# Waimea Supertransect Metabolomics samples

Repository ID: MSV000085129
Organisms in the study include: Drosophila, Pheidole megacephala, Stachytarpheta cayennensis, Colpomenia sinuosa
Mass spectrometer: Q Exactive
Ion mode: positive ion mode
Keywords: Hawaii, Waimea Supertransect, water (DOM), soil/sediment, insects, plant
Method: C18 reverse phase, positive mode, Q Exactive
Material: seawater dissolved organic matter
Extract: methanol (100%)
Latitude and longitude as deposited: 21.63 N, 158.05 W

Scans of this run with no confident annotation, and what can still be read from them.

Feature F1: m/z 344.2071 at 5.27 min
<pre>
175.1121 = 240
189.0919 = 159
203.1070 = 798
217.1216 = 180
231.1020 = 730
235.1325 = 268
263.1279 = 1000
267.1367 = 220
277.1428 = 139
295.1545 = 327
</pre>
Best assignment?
Best ion formula, uncertain: C17H30NO6+. This spectrum alone may not be enough to confirm it. (p = 0.61)

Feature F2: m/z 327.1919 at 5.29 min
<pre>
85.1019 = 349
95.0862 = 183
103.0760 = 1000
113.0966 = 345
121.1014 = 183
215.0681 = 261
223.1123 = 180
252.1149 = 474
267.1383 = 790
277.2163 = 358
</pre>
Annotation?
Best ion formula, uncertain: C14H32O6P+. This scan alone may not settle the call. (p = 0.69)

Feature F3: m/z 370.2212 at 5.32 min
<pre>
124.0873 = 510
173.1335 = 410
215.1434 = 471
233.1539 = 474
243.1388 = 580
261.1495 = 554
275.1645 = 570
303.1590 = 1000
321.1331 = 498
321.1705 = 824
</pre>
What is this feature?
Ion C19H32NO6+, likely [M+NH4]+ of C19H28O6; structure open. This scan alone may not settle the call. (p = 0.75)

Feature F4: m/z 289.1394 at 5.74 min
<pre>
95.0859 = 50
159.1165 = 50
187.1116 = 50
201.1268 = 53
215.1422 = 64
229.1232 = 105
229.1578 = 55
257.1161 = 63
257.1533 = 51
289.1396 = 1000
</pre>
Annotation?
Fragments with one fitting formula: 95.0859 C7H11+.

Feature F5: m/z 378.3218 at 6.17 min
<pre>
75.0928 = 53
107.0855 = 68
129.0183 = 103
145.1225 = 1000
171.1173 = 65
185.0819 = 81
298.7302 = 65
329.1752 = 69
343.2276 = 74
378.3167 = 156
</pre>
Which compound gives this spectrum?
Peaks explained: 171.1173 C13H15+, 145.1225 C8H17O2+, 107.0855 C8H11+. Best ion formula, uncertain: C20H44NO5+. (p = 0.72)

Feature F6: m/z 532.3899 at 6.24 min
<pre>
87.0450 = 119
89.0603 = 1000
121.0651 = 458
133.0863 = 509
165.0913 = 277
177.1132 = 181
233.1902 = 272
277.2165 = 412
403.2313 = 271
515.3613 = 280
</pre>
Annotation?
Fragments with one fitting formula: 89.0603 C4H9O2+, 87.0450 C4H7O2+. Commonly read as 89.0603 (polyethylene glycol unit), though other structures fit.

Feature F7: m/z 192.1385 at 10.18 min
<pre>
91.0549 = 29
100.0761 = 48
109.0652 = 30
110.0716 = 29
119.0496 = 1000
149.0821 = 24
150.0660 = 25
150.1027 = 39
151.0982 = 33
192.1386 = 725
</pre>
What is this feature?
The ion is C12H18NO+. Likely class: Benzene and substituted derivatives. This scan alone may not settle the call. (p = 0.98)
